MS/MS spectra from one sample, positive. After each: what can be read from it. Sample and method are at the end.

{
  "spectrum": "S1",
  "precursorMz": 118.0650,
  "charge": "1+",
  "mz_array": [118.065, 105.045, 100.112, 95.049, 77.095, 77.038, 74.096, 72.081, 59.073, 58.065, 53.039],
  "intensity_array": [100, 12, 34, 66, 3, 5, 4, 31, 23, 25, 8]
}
Composition C8H8N+; not identified further. Elutes at 430 s.

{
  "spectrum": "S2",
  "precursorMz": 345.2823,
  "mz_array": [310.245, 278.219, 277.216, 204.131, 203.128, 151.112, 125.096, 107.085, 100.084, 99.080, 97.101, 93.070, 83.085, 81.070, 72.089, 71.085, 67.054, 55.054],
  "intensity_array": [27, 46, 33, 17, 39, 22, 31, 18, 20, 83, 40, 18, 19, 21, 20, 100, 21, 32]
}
Ion formula probably C19H38NO4+. What was isolated is the M+1 isotope of that ion. Confidence 0.71. Elutes at 430 s.

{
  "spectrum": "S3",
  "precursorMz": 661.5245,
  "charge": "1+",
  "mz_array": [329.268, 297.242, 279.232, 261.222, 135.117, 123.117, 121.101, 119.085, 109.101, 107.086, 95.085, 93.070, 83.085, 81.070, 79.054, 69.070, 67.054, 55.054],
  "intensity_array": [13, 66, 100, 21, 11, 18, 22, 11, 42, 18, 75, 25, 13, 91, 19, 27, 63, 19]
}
Candidate ion formulas, none certain: C37H73O9+ (100% of fragment height). The first would be C37H72O9 as [M+H]+. If C37H73O9+: fragments: 329.268 C19H37O4+, 297.242 C18H33O3+, 279.232 C18H31O2+, 261.222 C18H29O+, 135.117 C10H15+, 123.117 C9H15+, 121.101 C9H13+, 119.085 C9H11+, 109.101 C8H13+, 107.086 C8H11+, 95.085 C7H11+, 93.070 C7H9+, 83.085 C6H11+, 81.070 C6H9+, 79.054 C6H7+, 69.070 C5H9+, 67.054 C5H7+, 55.054 C4H7+. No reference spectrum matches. Elutes at 432 s.

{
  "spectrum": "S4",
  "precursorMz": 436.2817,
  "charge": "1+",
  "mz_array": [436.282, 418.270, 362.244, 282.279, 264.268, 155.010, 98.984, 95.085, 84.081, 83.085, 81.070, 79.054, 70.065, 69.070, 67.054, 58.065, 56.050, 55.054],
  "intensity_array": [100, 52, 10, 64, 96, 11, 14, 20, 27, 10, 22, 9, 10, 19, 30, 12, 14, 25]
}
Likely the lipid LPE O-16:2 (C21H42NO6P, [M+H]+). Confidence 0.75. Elutes at 434 s.
Annotated peaks: 55.054 C4H7+; 56.050 C3H6N+; 58.065 C3H8N+; 67.054 C5H7+; 69.070 C5H9+; 70.065 C4H8N+; 79.054 C6H7+; 81.070 C6H9+; 83.085 C6H11+; 84.081 C5H10N+; 95.085 C7H11+; 98.984 H4O4P+; 155.010 C3H8O5P+; 264.268 C18H34N+ loss of C3H9O6P; 282.279 C18H36NO+ loss of C3H7O5P; 362.244 C18H37NO4P+ loss of C3H6O2; 436.282 C21H43NO6P+ precursor

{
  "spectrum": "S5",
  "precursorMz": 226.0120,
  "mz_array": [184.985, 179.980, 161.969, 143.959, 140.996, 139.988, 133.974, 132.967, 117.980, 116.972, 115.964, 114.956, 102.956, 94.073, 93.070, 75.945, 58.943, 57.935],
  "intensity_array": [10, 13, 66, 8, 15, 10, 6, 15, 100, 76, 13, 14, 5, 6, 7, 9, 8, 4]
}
Reads as inorganic or metal-containing ion. Confidence 0.80. Elutes at 435 s.

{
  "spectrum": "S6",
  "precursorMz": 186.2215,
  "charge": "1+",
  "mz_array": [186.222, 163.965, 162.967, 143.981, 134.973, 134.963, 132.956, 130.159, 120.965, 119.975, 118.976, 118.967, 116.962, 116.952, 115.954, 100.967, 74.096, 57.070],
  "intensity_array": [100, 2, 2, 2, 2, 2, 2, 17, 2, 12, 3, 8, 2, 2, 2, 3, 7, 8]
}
Composition C12H28N+; not identified further. Elutes at 435 s.

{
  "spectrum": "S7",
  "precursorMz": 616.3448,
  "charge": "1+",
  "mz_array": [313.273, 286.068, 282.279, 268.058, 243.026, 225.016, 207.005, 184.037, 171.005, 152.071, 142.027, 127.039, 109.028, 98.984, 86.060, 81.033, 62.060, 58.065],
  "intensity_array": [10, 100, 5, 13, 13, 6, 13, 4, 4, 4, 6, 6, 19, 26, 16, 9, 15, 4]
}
Ion formula probably C27H55NO12P+. Confidence 0.86. Elutes at 438 s.
Annotated peaks: 58.065 C3H8N+; 62.060 C2H8NO+; 81.033 C5H5O+; 86.060 C4H8NO+; 98.984 H4O4P+; 109.028 C6H5O2+; 127.039 C6H7O3+; 142.027 C2H9NO4P+; 184.037 C4H11NO5P+; 207.005 C6H8O6P+; 225.016 C6H10O7P+; 243.026 C6H12O8P+; 268.058 C8H15NO7P+; 282.279 C18H36NO+; 286.068 C8H17NO8P+; 313.273 C19H37O3+

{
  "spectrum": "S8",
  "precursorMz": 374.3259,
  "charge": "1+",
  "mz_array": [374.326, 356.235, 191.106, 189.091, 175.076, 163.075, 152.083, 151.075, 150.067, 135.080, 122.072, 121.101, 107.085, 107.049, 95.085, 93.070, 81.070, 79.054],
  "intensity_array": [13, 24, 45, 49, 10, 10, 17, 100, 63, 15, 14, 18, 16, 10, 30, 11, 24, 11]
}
Ion formula probably C21H44NO4+. Class: Carboxylic acids and derivatives. This scan alone may not settle the call. Confidence 0.86. Elutes at 442 s.
Annotated peaks: 79.054 C6H7+; 81.070 C6H9+; 93.070 C7H9+; 95.085 C7H11+; 107.049 C7H7O+; 107.085 C8H11+; 121.101 C9H13+; 122.072 C8H10O+•; 135.080 C9H11O+; 151.075 C9H11O2+; 152.083 C9H12O2+•; 374.326 C21H44NO4+ precursor

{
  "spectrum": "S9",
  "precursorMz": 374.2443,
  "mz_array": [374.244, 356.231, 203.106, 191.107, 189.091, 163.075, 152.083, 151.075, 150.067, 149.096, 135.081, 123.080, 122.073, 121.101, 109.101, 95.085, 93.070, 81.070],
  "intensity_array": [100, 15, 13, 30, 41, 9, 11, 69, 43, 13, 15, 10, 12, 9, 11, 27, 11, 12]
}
Candidate ion formulas, none certain: C21H32N3O3+ (95% of fragment height). The first would be C21H31N3O3 as [M+H]+. If C21H32N3O3+: fragments: 203.106 C13H15O2+, 191.107 C12H15O2+, 189.091 C12H13O2+, 163.075 C10H11O2+, 151.075 C9H11O2+, 149.096 C10H13O+, 135.081 C9H11O+, 123.080 C8H11O+, 121.101 C9H13+, 109.101 C8H13+, 95.085 C7H11+, 93.070 C7H9+, 81.070 C6H9+. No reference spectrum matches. Elutes at 443 s.

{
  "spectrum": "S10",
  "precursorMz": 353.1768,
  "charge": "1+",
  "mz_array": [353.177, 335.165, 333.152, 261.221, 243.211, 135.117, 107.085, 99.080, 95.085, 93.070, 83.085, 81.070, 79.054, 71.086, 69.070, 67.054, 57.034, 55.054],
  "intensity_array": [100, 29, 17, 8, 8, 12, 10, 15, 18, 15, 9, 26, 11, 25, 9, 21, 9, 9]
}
By mass alone: 135.117 C10H15+, 107.085 C8H11+, 99.080 C6H11O+, 95.085 C7H11+, 93.070 C7H9+, 83.085 C6H11+, 81.070 C6H9+, 79.054 C6H7+, 71.086 C5H11+, 69.070 C5H9+, 67.054 C5H7+, 57.034 C3H5O+, 55.054 C4H7+. Formula: undetermined. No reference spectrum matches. Elutes at 443 s.

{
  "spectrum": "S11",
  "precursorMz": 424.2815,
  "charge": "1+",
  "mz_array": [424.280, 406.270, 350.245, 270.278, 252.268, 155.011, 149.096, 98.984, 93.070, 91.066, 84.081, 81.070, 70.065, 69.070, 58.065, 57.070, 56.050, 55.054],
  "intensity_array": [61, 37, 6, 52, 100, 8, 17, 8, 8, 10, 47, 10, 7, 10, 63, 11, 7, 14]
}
Likely the lipid LPE O-15:1 (C20H42NO6P, [M+H]+). Confidence 0.70. Elutes at 443 s.
Annotated peaks: 55.054 C4H7+; 56.050 C3H6N+; 57.070 C4H9+; 58.065 C3H8N+; 69.070 C5H9+; 70.065 C4H8N+; 81.070 C6H9+; 84.081 C5H10N+; 93.070 C7H9+; 98.984 H4O4P+; 149.096 C10H13O+; 155.011 C3H8O5P+; 252.268 C17H34N+ loss of C3H9O6P; 270.278 C17H36NO+ loss of C3H7O5P; 350.245 C17H37NO4P+ loss of C3H6O2; 424.280 C20H43NO6P+ precursor

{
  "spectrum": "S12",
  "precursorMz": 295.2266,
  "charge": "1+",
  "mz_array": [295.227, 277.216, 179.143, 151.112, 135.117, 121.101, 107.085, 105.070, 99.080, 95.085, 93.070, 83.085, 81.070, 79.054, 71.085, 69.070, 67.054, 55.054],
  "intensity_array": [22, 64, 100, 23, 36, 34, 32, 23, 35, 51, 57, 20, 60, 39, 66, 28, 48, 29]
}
A weak lead: FA 18:3;O, C18H30O3, [M+H]+. Confidence 0.54. Elutes at 444 s.
Annotated peaks: 55.054 C4H7+; 67.054 C5H7+; 69.070 C5H9+; 71.085 C5H11+; 79.054 C6H7+; 81.070 C6H9+; 83.085 C6H11+; 93.070 C7H9+; 95.085 C7H11+; 99.080 C6H11O+ loss of C12H20O2; 105.070 C8H9+ loss of C10H22O3; 107.085 C8H11+ loss of C10H20O3; 121.101 C9H13+ loss of C9H18O3; 135.117 C10H15+ loss of C8H16O3; 151.112 C10H15O+ loss of C8H16O2; 179.143 C12H19O+ loss of C6H12O2; 277.216 C18H29O2+ loss of H2O; 295.227 C18H31O3+ precursor

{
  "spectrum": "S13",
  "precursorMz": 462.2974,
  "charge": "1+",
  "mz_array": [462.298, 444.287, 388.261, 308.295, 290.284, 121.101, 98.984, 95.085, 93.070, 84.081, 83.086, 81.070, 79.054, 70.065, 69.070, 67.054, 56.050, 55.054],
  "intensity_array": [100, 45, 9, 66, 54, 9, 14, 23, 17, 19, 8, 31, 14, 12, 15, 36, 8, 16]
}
Likely the lipid LPE O-18:3 (C23H44NO6P, [M+H]+). Confidence 0.84. Elutes at 446 s.
Annotated peaks: 55.054 C4H7+; 56.050 C3H6N+; 67.054 C5H7+; 69.070 C5H9+; 70.065 C4H8N+; 79.054 C6H7+; 81.070 C6H9+; 83.086 C6H11+; 84.081 C5H10N+; 93.070 C7H9+; 95.085 C7H11+; 98.984 H4O4P+; 121.101 C9H13+; 290.284 C20H36N+ loss of C3H9O6P; 308.295 C20H38NO+ loss of C3H7O5P; 388.261 C20H39NO4P+ loss of C3H6O2; 444.287 C23H43NO5P+ loss of H2O; 462.298 C23H45NO6P+ precursor

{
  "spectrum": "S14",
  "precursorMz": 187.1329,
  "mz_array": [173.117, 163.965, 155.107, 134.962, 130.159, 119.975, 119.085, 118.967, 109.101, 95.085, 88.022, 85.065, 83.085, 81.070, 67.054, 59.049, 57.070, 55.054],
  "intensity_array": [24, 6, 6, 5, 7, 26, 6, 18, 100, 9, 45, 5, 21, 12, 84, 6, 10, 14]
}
Ion C10H19O3+, likely [M+H]+ of C10H18O3; structure open. Confidence 0.87. Elutes at 450 s.
Possible structures for C10H18O3 [M+H]+ (probability): Methyl 9-oxononanoate, COC(=O)CCCCCCCC=O 6%; methyl 2-formyloctanoate, CCCCCCC(C=O)C(=O)OC 4%; something else 90%
Annotated peaks: 55.054 C4H7+ loss of C6H12O3; 57.070 C4H9+ loss of C6H10O3; 59.049 C3H7O+ loss of C7H12O2; 67.054 C5H7+ loss of C5H12O3; 81.070 C6H9+ loss of C4H10O3; 83.085 C6H11+ loss of C4H8O3; 85.065 C5H9O+ loss of C5H10O2; 95.085 C7H11+ loss of C3H8O3; 109.101 C8H13+ loss of C2H6O3; 119.085 C9H11+ loss of CH8O3; 155.107 C9H15O2+ loss of CH4O; 173.117 C9H17O3+ loss of CH2

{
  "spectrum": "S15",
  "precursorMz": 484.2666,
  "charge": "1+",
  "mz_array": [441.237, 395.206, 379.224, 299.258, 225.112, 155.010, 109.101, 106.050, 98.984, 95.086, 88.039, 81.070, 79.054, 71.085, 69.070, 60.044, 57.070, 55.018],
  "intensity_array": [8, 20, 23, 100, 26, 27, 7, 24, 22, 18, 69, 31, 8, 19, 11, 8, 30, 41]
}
A weak lead: LPS 15:0, C21H42NO9P, [M+H]+. Confidence 0.68. Elutes at 451 s.
Annotated peaks: 55.018 C3H3O+; 57.070 C4H9+; 60.044 C2H6NO+; 69.070 C5H9+; 71.085 C5H11+; 79.054 C6H7+; 81.070 C6H9+; 88.039 C3H6NO2+; 95.086 C7H11+; 98.984 H4O4P+; 106.050 C3H8NO3+; 109.101 C8H13+; 155.010 C3H8O5P+; 225.112 C12H17O4+; 299.258 C18H35O3+ loss of C3H8NO6P; 379.224 C18H36O6P+ loss of C3H7NO3

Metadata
Species: Mus musculus
Mass spectrometer: Q Exactive
Study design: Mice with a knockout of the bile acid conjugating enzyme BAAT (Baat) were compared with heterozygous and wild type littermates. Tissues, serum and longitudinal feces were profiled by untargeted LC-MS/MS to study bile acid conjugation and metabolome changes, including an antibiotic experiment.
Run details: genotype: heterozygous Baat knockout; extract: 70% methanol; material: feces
Dataset: BAAT knockout mouse metabolome
